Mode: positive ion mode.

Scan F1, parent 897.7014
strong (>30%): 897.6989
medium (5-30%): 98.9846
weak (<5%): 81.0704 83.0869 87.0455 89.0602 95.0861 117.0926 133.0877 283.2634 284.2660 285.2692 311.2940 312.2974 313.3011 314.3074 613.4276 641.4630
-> [M+Na]+ of C50H98O11; a weak lead is CCCCCCCCCCCCCCCCCC(=O)OCCOCCOCCOCCOCCOCCOCCOCCOC(=O)CCCCCCCCCCCCCCC or something close to it. RT 6.4 min.
Candidates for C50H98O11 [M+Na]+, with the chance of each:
- 53% CCCCCCCCCCCCCCCCCC(=O)OCCOCCOCCOCCOCCOCCOCCOCCOC(=O)CCCCCCCCCCCCCCC
- 47% other
Fragment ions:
- 81.0704 C6H9+
- 95.0861 C7H11+
- 283.2634 C18H35O2+
- 311.2940 C20H39O2+
- 613.4276 C32H62NaO9+
- 641.4630 C34H66NaO9+
- 897.6989 precursor

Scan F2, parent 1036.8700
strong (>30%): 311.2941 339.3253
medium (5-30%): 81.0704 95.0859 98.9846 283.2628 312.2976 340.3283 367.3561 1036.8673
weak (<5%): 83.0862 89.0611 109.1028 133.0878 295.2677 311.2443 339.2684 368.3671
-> By mass alone: 95.0859 C7H11+, 81.0704 C6H9+. RT 6.4 min.

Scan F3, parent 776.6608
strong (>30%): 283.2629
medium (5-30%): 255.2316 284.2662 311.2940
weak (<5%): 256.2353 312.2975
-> Best ion formula, uncertain: C44H90NO9+. RT 6.4 min.
Candidates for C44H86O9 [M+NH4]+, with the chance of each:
- 45% CCCCCCCCCCCCCCCC(=O)OCCOCCOCCOCCOCCOCCOC(=O)CCCCCCCCCCCCCCC
- 55% other
Fragment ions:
- 255.2316 C16H31O2+
- 283.2629 C18H35O2+
- 311.2940 C20H39O2+

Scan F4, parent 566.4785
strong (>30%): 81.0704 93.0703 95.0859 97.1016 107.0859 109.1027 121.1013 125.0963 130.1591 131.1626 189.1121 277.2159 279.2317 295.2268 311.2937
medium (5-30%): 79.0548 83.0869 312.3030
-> Formula candidates: C34H64NO5+ 0.61. Assuming C34H64NO5+: fragments: 311.2937 C20H39O2+, 295.2268 C18H31O3+, 279.2317 C18H31O2+, 277.2159 C18H29O2+, 189.1121 C9H17O4+, 125.0963 C8H13O+, 107.0859 C8H11+, 97.1016 C7H13+, 95.0859 C7H11+, 93.0703 C7H9+, 81.0704 C6H9+, 79.0548 C6H7+. RT 6.4 min.

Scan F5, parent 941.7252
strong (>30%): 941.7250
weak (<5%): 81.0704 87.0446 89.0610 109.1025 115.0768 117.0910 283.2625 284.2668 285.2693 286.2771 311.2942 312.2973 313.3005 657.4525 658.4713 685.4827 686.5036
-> Best ion formula, uncertain: C52H102NaO12+. RT 6.4 min.

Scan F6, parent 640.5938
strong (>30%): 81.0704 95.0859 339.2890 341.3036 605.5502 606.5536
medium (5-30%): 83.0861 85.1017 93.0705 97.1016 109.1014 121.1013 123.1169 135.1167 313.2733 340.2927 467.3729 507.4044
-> By mass alone: 135.1167 C10H15+, 123.1169 C9H15+, 109.1014 C8H13+, 97.1016 C7H13+, 95.0859 C7H11+, 93.0705 C7H9+, 85.1017 C6H13+, 83.0861 C6H11+, 81.0704 C6H9+. RT 6.3 min.

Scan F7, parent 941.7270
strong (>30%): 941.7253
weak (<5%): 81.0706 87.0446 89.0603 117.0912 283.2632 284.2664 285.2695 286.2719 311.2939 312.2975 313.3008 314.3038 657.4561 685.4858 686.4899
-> Best ion formula, uncertain: C52H102NaO12+. RT 6.3 min.

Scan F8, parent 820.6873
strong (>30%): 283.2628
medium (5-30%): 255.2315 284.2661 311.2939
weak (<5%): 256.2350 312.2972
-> [M+NH4]+ of C46H90O10; a weak lead is CCCCCCCCCCCCCCCC(=O)OCCOCCOCCOCCOCCOCCOCCOC(=O)CCCCCCCCCCCCCCC or something close to it. RT 6.2 min.
Candidates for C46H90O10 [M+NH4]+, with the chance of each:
- 54% CCCCCCCCCCCCCCCC(=O)OCCOCCOCCOCCOCCOCCOCCOC(=O)CCCCCCCCCCCCCCC
- 46% other
Fragment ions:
- 255.2315 C16H31O2+
- 283.2628 C18H35O2+
- 311.2939 C20H39O2+

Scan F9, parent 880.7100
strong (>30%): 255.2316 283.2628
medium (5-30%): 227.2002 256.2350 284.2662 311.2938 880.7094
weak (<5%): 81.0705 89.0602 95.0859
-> [M+NH4]+ of C48H94O12; a weak lead is CCCCCCCCCCCCCCCCCC(=O)OCCOCCOCCOCCOCCOCCOCCOCCOCCOC(=O)CCCCCCCCCCC or something close to it. RT 6.3 min.
Candidates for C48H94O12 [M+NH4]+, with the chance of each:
- 51% CCCCCCCCCCCCCCCCCC(=O)OCCOCCOCCOCCOCCOCCOCCOCCOCCOC(=O)CCCCCCCCCCC
- 49% other
Fragment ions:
- 227.2002 C14H27O2+
- 255.2316 C16H31O2+
- 283.2628 C18H35O2+
- 311.2938 C20H39O2+
- 880.7094 precursor

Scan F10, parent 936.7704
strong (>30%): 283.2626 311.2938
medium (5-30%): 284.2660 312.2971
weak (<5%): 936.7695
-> [M+NH4]+ of C52H102O12; probably CCCCCCCCCCCCCCCCCC(=O)OCCOCCOCCOCCOCCOCCOCCOCCOCCOC(=O)CCCCCCCCCCCCCCC or a near isomer. Class: Glycerolipids. RT 6.2 min.
Candidates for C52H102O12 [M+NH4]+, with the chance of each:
- 75% CCCCCCCCCCCCCCCCCC(=O)OCCOCCOCCOCCOCCOCCOCCOCCOCCOC(=O)CCCCCCCCCCCCCCC
- 25% other
Fragment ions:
- 283.2626 C18H35O2+
- 311.2938 C20H39O2+
- 936.7695 precursor

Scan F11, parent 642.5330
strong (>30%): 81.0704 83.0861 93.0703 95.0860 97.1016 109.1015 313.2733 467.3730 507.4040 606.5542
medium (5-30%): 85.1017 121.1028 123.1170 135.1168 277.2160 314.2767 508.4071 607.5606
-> Best ion formula, uncertain: C37H72NO7+. RT 6.3 min.
Fragment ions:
- 81.0704 C6H9+
- 83.0861 C6H11+
- 85.1017 C6H13+
- 93.0703 C7H9+
- 95.0860 C7H11+
- 97.1016 C7H13+
- 109.1015 C8H13+
- 123.1170 C9H15+
- 135.1168 C10H15+
- 277.2160 C18H29O2+
- 313.2733 C19H37O3+
- 467.3730 C28H51O5+

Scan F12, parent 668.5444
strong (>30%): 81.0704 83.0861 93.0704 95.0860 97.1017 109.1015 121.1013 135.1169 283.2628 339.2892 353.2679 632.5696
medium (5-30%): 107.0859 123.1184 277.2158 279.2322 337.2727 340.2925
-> Best ion formula, uncertain: C39H74NO7+. RT 6.4 min.
Fragment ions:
- 81.0704 C6H9+
- 83.0861 C6H11+
- 93.0704 C7H9+
- 95.0860 C7H11+
- 97.1017 C7H13+
- 107.0859 C8H11+
- 109.1015 C8H13+
- 135.1169 C10H15+
- 277.2158 C18H29O2+
- 279.2322 C18H31O2+
- 283.2628 C18H35O2+
- 339.2892 C21H39O3+
- 353.2679 C21H37O4+

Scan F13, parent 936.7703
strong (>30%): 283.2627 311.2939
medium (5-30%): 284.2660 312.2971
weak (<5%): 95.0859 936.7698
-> [M+NH4]+ of C52H102O12; probably CCCCCCCCCCCCCCCCCC(=O)OCCOCCOCCOCCOCCOCCOCCOCCOCCOC(=O)CCCCCCCCCCCCCCC or a near isomer. Class: Glycerolipids. RT 6.3 min.
Candidates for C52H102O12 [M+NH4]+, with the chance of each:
- 75% CCCCCCCCCCCCCCCCCC(=O)OCCOCCOCCOCCOCCOCCOCCOCCOCCOC(=O)CCCCCCCCCCCCCCC
- 25% other
Fragment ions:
- 283.2627 C18H35O2+
- 311.2939 C20H39O2+
- 936.7698 precursor

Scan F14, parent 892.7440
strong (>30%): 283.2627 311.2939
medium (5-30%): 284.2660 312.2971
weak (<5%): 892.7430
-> [M+NH4]+ of C50H98O11; probably CCCCCCCCCCCCCCCCCC(=O)OCCOCCOCCOCCOCCOCCOCCOCCOC(=O)CCCCCCCCCCCCCCC or a near isomer. Class: Glycerolipids. RT 6.4 min.
Candidates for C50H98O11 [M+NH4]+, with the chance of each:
- 75% CCCCCCCCCCCCCCCCCC(=O)OCCOCCOCCOCCOCCOCCOCCOCCOC(=O)CCCCCCCCCCCCCCC
- 25% other
Fragment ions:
- 283.2627 C18H35O2+
- 311.2939 C20H39O2+
- 892.7430 precursor

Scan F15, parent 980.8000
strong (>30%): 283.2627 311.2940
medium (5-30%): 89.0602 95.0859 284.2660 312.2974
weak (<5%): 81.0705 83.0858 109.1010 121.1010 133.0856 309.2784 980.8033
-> [M+NH4]+ of C54H106O13; a weak lead is CCCCCCCCCCCCCCCCCC(=O)OCCOCCOCCOCCOCCOCCOCCOCCOCCOCCOC(=O)CCCCCCCCCCCCCCC or something close to it. Class: Glycerolipids. RT 6.3 min.
Candidates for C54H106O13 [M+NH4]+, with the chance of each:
- 60% CCCCCCCCCCCCCCCCCC(=O)OCCOCCOCCOCCOCCOCCOCCOCCOCCOCCOC(=O)CCCCCCCCCCCCCCC
- 40% other
Fragment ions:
- 95.0859 C7H11+
- 283.2627 C18H35O2+
- 311.2940 C20H39O2+
- 980.8033 precursor

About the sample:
Species: Homo sapiens
Acquired on: Q Exactive
Preparation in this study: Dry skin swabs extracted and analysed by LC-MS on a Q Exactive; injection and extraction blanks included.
Time: 18 days since placement
Material: skin swab, left hip (dry swab)
Clinical group: post rupture
Project: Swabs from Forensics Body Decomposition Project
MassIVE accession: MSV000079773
